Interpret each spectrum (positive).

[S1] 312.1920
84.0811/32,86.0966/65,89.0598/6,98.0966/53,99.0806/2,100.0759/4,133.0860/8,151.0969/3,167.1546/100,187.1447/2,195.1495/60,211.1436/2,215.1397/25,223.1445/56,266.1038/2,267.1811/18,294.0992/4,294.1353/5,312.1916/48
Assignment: Formula candidates: C15H26N3O4+, score 0.70. If right, neutral C15H25N3O4, [M+H]+. If C15H26N3O4+: main product ions: 223.1445 C12H19N2O2+, 215.1397 C10H19N2O3+, 195.1495 C11H19N2O+, 167.1546 C10H19N2+, 98.0966 C6H12N+, 86.0966 C5H12N+, 84.0811 C5H10N+. tR 3.5 min.

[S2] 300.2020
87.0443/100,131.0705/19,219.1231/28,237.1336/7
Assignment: [M+NH4]+ of C12H26O7; best candidate, uncertain: Hexaethylene glycol, OCCOCCOCCOCCOCCOCCO. tR 3.7 min.
Structure candidates for C12H26O7 [M+NH4]+, most likely first: Hexaethylene glycol, OCCOCCOCCOCCOCCOCCO, p=0.61; something else, p=0.39
Peak assignments: 87.0443 = C4H7O2+; 131.0705 = C6H11O3+ (C6H19NO4 lost); 219.1231 = C10H19O5+ (C2H11NO2 lost); 237.1336 = C10H21O6+ (C2H9NO lost)

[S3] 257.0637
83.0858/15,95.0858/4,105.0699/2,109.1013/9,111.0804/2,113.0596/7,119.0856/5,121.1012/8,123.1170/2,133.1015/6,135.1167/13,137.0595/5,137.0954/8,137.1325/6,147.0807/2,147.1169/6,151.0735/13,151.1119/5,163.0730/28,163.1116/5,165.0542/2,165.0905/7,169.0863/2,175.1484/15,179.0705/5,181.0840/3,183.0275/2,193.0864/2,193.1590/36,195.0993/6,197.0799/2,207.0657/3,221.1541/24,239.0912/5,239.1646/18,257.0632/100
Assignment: Ion formula C9H14NaO7+; adduct and structure open. This ion alone may not settle the call. tR 3.7 min.

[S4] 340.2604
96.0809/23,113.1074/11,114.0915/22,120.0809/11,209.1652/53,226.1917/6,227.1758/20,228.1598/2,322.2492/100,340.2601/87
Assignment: Likely O=C1CCCCCNC(=O)CCCCCNC(=O)CCCCCN1 (C18H33N3O3, [M+H]+). Likely class: Lactams. tR 3.7 min.
Structure candidates for C18H33N3O3 [M+H]+, most likely first: O=C1CCCCCNC(=O)CCCCCNC(=O)CCCCCN1, p=0.75; something else, p=0.25
Peak assignments: 96.0809 = C6H10N+; 113.1074 = C6H13N2+; 114.0915 = C6H12NO+; 120.0809 = C8H10N+; 209.1652 = C12H21N2O+ (C6H13NO2 lost); 226.1917 = C12H24N3O+ (C6H10O2 lost); 227.1758 = C12H23N2O2+ (C6H11NO lost); 322.2492 = C18H32N3O2+ (H2O lost); 340.2601 = C18H34N3O3+ (precursor)

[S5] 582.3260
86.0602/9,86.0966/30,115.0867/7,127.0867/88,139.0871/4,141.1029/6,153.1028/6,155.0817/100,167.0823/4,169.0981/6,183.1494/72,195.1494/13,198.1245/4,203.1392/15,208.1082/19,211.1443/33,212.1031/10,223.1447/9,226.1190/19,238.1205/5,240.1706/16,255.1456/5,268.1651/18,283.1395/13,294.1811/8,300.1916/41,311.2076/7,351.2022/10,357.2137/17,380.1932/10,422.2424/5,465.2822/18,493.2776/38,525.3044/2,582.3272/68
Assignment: By mass alone: 155.0817 C7H11N2O2+, 153.1028 C8H13N2O+, 141.1029 C7H13N2O+, 127.0867 C6H11N2O+, 115.0867 C5H11N2O+, 86.0966 C5H12N+, 86.0602 C4H8NO+. tR 3.7 min.

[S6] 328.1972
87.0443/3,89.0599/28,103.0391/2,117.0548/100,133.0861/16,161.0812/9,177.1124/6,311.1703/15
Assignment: Likely COC(=O)COCCOCCOCCOCCOCCO (C13H26O8, [M+NH4]+). Likely class: Carboxylic acids and derivatives. tR 3.7 min.
Structure candidates for C13H26O8 [M+NH4]+, most likely first: COC(=O)COCCOCCOCCOCCOCCO, p=0.73; something else, p=0.27
Peak assignments: 89.0599 = C4H9O2+ from *CCOCCO; 117.0548 = C5H9O3+; 133.0861 = C6H13O3+ from *CCOCCOCCO; 161.0812 = C7H13O4+ (C6H17NO4 lost); 177.1124 = C8H17O4+ from *CCOCCOCCOCCO; 311.1703 = C13H27O8+ (NH3 lost)

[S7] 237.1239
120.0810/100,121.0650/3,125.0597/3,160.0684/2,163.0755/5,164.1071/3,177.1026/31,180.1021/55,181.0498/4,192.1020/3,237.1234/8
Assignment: [M+H]+ of C12H16N2O3; probably methyl (2S)-2-[(2-aminoacetyl)amino]-3-phenylpropanoate, COC(=O)C(Cc1ccccc1)NC(=O)CN or a near isomer. Likely class: Carboxylic acids and derivatives. tR 3.7 min.
Structure candidates for C12H16N2O3 [M+H]+, most likely first: methyl (2S)-2-[(2-aminoacetyl)amino]-3-phenylpropanoate, COC(=O)C(Cc1ccccc1)NC(=O)CN, p=0.75; something else, p=0.25
Peak assignments: 120.0810 = C8H10N+ (C4H7NO3 lost); 163.0755 = C10H11O2+ (C2H6N2O lost); 177.1026 = C10H13N2O+ (C2H4O2 lost); 180.1021 = C10H14NO2+ (C2H3NO lost); 237.1234 = C12H17N2O3+ (precursor)

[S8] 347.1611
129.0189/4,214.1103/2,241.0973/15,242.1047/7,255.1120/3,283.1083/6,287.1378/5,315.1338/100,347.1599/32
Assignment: Tentatively COc1cc(-c2nc3c(n2O)C(=O)CC(C)(C)C3)cc(OC)c1OC or a related isomer (C18H22N2O5, [M+H]+). tR 3.7 min.
Peak assignments: 241.0973 = C14H13N2O2+ (C4H10O3 lost); 283.1083 = C16H15N2O3+ (C2H8O2 lost); 315.1338 = C17H19N2O4+ (CH4O lost); 347.1599 = C18H23N2O5+ (precursor)

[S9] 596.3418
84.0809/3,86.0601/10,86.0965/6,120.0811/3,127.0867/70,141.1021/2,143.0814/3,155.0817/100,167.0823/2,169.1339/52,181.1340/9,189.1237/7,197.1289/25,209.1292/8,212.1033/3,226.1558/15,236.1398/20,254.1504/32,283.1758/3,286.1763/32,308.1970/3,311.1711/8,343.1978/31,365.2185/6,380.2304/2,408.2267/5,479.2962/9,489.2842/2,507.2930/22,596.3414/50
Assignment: C27H46N7O8+; most likely C27H45N7O8 as [M+H]+. No structure assigned. tR 3.8 min.
Peak assignments: 86.0601 = C4H8NO+; 86.0965 = C5H12N+; 127.0867 = C6H11N2O+; 155.0817 = C7H11N2O2+; 169.1339 = C9H17N2O+; 181.1340 = C10H17N2O+; 189.1237 = C8H17N2O3+; 197.1289 = C10H17N2O2+; 209.1292 = C11H17N2O2+; 226.1558 = C11H20N3O2+; 236.1398 = C12H18N3O2+; 254.1504 = C12H20N3O3+; 286.1763 = C13H24N3O4+; 343.1978 = C15H27N4O5+; 507.2930 = C24H39N6O6+ (C3H7NO2 lost); 596.3414 = C27H46N7O8+ (precursor)

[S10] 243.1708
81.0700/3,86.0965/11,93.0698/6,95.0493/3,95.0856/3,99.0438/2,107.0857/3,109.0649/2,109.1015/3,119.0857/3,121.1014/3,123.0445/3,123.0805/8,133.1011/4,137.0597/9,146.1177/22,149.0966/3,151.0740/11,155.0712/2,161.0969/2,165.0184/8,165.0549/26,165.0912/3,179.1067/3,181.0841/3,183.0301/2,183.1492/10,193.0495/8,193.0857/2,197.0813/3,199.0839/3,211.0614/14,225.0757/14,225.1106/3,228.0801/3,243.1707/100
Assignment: Ion formula C12H23N2O3+; adduct and structure open. A better scan would help confirm this. tR 3.8 min.

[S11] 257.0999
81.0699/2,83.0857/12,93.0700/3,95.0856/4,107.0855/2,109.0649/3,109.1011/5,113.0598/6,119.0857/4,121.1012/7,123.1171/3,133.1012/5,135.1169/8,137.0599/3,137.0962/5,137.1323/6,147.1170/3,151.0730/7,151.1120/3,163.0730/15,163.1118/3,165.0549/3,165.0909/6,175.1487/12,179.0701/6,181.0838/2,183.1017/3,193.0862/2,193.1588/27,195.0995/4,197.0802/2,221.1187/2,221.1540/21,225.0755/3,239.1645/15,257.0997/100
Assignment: C10H18NaO6+; most likely C10H18O6 as [M+Na]+. No structure assigned. This ion alone may not settle the call. tR 3.8 min.
Peak assignments: 81.0699 = C6H9+ (C4H9NaO6 lost); 83.0857 = C6H11+ (C4H7NaO6 lost); 93.0700 = C7H9+ (C3H9NaO6 lost); 95.0856 = C7H11+ (C3H7NaO6 lost); 107.0855 = C8H11+ (C2H7NaO6 lost); 109.0649 = C7H9O+ (C3H9NaO5 lost); 109.1011 = C8H13+ (C2H5NaO6 lost); 113.0598 = C6H9O2+ (C4H9NaO4 lost); 119.0857 = C9H11+ (CH7NaO6 lost); 121.1012 = C9H13+ (CH5NaO6 lost); 137.0599 = C8H9O2+ (C2H9NaO4 lost); 137.0962 = C9H13O+ (CH5NaO5 lost); 151.0730 = C7H12NaO2+ (C3H6O4 lost); 163.0730 = C8H12NaO2+ (C2H6O4 lost); 165.0549 = C9H9O3+ (CH9NaO3 lost); 165.0909 = C10H13O2+ (H5NaO4 lost); 179.0701 = C10H11O3+ (H7NaO3 lost); 181.0838 = C8H14NaO3+ (C2H4O3 lost); 183.1017 = C10H15O3+ (H3NaO3 lost); 195.0995 = C9H16NaO3+ (CH2O3 lost); 197.0802 = C10H13O4+ (H5NaO2 lost); 257.0997 = C10H18NaO6+ (precursor)

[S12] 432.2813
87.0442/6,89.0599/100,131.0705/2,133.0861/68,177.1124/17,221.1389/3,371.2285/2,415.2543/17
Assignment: Likely Nonaethylene glycol, OCCOCCOCCOCCOCCOCCOCCOCCOCCO (C18H38O10, [M+NH4]+). tR 3.8 min.
Structure candidates for C18H38O10 [M+NH4]+, most likely first: Nonaethylene glycol, OCCOCCOCCOCCOCCOCCOCCOCCOCCO, p=0.88; something else, p=0.12
Peak assignments: 87.0442 = C4H7O2+; 89.0599 = C4H9O2+ from *CCOCCO; 133.0861 = C6H13O3+ from *CCOCCOCCO; 177.1124 = C8H17O4+ from *CCOCCOCCOCCO; 415.2543 = C18H39O10+ (NH3 lost)

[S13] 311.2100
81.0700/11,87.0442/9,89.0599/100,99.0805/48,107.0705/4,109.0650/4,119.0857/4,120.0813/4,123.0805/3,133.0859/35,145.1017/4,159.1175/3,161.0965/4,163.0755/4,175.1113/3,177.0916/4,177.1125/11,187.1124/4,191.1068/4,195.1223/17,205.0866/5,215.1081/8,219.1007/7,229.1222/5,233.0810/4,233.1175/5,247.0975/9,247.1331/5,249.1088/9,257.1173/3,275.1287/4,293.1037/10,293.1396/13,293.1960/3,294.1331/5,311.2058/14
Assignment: By mass alone: 133.0859 C6H13O3+, 99.0805 C6H11O+, 89.0599 C4H9O2+, 87.0442 C4H7O2+, 81.0700 C6H9+. tR 3.9 min.

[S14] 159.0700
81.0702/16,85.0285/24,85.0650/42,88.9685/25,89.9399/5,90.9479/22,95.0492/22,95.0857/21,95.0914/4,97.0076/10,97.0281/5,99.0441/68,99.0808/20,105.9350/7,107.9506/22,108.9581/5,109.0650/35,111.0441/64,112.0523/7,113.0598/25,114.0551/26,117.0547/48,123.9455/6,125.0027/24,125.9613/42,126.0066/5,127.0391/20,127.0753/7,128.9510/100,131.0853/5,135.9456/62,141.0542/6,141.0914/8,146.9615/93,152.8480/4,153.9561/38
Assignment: Likely inorganic or metal-containing ion. A better scan would help confirm this. tR 3.9 min.

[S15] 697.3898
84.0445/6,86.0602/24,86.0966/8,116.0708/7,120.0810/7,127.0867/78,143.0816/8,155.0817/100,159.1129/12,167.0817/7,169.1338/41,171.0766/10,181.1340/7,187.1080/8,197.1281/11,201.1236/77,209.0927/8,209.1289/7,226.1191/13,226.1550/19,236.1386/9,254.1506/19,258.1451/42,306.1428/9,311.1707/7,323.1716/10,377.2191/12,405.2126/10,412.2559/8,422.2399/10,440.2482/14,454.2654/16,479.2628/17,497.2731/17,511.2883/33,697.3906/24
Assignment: By mass alone: 171.0766 C7H11N2O3+, 169.1338 C9H17N2O+, 167.0817 C8H11N2O2+, 159.1129 C7H15N2O2+, 155.0817 C7H11N2O2+, 143.0816 C6H11N2O2+, 127.0867 C6H11N2O+, 120.0810 C8H10N+, 116.0708 C5H10NO2+, 86.0966 C5H12N+, 86.0602 C4H8NO+, 84.0445 C4H6NO+. tR 3.9 min.

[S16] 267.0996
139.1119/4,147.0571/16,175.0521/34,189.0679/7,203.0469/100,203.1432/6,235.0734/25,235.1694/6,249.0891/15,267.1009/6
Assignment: Losses from the precursor: H2O to 249.0891, CH4O to 235.0734. Formula candidates: C10H20O6P+, score 0.73; C15H16NaO3+, score 0.15; C12H20KO4+, score 0.10. If right, neutral C10H19O6P, [M+H]+. If C10H20O6P+: fragment formulas: 249.0891 C10H18O5P+, 235.0734 C9H16O5P+, 203.0469 C8H12O4P+, 189.0679 C8H14O3P+, 175.0521 C7H12O3P+. tR 3.9 min.

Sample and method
Source given for the study: environmental samples
Instrument: Q Exactive
Study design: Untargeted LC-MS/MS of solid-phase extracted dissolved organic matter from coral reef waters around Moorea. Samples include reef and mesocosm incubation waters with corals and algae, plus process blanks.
Setting: coral reef, Moorea
Material: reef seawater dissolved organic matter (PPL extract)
Extract: solid-phase extraction (PPL)
Project: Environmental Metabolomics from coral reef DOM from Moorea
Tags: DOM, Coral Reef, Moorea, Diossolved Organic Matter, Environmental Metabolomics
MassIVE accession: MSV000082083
